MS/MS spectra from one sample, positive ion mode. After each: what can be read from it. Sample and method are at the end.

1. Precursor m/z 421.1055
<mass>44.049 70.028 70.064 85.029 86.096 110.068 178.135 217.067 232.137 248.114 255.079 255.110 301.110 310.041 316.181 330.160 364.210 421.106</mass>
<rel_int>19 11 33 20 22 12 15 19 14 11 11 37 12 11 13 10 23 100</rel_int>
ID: By mass alone: 86.096 C5H12N+, 85.029 C4H5O2+, 70.064 C4H8N+, 70.028 C3H4NO+, 44.049 C2H6N+. Commonly read as 86.096 (leucine or isoleucine immonium), 70.064 (proline immonium), though other structures fit.

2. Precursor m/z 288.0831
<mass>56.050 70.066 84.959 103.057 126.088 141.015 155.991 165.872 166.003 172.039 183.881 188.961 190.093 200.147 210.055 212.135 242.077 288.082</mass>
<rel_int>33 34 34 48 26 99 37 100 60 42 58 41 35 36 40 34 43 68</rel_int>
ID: By mass alone: 70.066 C4H8N+, 56.050 C3H6N+. Commonly read as 70.066 (proline immonium), though other structures fit.

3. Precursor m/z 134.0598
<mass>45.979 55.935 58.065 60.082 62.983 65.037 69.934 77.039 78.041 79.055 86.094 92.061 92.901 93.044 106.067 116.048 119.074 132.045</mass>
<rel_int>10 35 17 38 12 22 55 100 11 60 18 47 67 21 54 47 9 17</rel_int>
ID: Ion formula C8H8NO+; adduct and structure open.

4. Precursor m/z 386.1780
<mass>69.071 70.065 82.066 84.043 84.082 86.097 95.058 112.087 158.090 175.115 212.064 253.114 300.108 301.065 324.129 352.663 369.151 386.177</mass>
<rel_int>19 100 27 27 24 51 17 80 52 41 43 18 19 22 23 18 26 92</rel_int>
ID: Mass differences fit NH3 to 369.151. By mass alone: 86.097 C5H12N+, 82.066 C5H8N+, 70.065 C4H8N+. Commonly read as 86.097 (leucine or isoleucine immonium), 70.065 (proline immonium), though other structures fit.

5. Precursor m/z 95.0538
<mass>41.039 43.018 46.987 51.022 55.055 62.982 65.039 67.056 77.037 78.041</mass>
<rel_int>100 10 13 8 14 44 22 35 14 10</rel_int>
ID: Unassigned.

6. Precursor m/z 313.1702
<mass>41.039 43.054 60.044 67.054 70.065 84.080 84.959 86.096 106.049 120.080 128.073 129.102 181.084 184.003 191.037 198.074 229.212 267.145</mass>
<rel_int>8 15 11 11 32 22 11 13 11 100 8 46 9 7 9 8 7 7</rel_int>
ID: Formula candidates: C19H22FN2O+ (score 0.09, explains 62%). By mass alone: 120.080 C8H10N+, 106.049 C3H8NO3+, 86.096 C5H12N+, 84.080 C5H10N+, 70.065 C4H8N+, 67.054 C5H7+, 60.044 C2H6NO+, 43.054 C3H7+, 41.039 C3H5+. Commonly read as 120.080 (phenylalanine immonium), 84.080 (lysine or pipecolate immonium), 70.065 (proline immonium), though other structures fit.

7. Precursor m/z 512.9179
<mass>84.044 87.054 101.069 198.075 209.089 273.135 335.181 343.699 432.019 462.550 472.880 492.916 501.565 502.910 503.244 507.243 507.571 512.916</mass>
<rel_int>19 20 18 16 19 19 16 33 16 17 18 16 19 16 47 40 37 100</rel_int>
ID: By mass alone: 84.044 C4H6NO+. Commonly read as 84.044 (glutamate or glutamine fragment), though other structures fit.

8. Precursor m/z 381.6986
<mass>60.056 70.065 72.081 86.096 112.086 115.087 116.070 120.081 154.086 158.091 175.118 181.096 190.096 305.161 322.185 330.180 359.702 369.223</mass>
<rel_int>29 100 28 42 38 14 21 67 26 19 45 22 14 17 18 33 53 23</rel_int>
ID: By mass alone: 120.081 C8H10N+, 116.070 C5H10NO2+, 115.087 C5H11N2O+, 112.086 C5H10N3+, 86.096 C5H12N+, 72.081 C4H10N+, 70.065 C4H8N+. Commonly read as 120.081 (phenylalanine immonium), 86.096 (leucine or isoleucine immonium), 70.065 (proline immonium), though other structures fit.

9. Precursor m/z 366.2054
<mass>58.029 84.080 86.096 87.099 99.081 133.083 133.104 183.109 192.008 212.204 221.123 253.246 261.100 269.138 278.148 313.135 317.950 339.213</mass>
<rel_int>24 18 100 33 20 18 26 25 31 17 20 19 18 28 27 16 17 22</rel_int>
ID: Ion formula probably C23H28NO3+. Some main peaks are unassigned, so the spectrum may be mixed.

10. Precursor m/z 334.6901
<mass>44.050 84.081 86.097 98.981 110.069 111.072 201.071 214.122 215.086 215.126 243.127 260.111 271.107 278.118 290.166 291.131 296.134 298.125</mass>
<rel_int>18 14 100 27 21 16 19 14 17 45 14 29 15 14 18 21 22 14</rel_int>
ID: By mass alone: 86.097 C5H12N+, 84.081 C5H10N+, 44.050 C2H6N+. Commonly read as 86.097 (leucine or isoleucine immonium), though other structures fit.

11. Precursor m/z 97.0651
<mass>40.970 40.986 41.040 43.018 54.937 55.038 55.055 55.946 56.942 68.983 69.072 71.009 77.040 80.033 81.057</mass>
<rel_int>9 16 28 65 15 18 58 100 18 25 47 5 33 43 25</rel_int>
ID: Ion formula probably C6H9O+. This spectrum alone may not be enough to confirm it.

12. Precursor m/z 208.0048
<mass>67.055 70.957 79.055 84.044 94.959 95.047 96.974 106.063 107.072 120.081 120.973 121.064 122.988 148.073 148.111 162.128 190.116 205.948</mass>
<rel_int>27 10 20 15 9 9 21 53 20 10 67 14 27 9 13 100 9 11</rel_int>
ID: Unassigned.

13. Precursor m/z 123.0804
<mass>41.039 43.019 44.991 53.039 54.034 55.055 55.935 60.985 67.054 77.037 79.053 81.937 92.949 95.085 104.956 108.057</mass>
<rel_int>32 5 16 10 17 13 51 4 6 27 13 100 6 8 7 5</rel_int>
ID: Ion formula probably C8H11O+. This spectrum alone may not be enough to confirm it. Some main peaks are unassigned, so the spectrum may be mixed.

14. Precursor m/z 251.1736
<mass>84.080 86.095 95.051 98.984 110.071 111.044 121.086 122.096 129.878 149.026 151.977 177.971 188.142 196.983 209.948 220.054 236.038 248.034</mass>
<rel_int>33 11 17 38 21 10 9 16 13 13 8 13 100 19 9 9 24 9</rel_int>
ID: By mass alone: 122.096 C8H12N+.

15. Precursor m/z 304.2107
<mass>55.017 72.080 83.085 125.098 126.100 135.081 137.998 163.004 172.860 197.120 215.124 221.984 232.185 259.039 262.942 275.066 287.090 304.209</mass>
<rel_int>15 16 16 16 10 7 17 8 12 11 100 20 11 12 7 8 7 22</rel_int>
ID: By mass alone: 83.085 C6H11+, 55.017 C3H3O+.

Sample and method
Organism or sample type: Homo sapiens
MS platform: 6545 Q-TOF LC/MS
Project: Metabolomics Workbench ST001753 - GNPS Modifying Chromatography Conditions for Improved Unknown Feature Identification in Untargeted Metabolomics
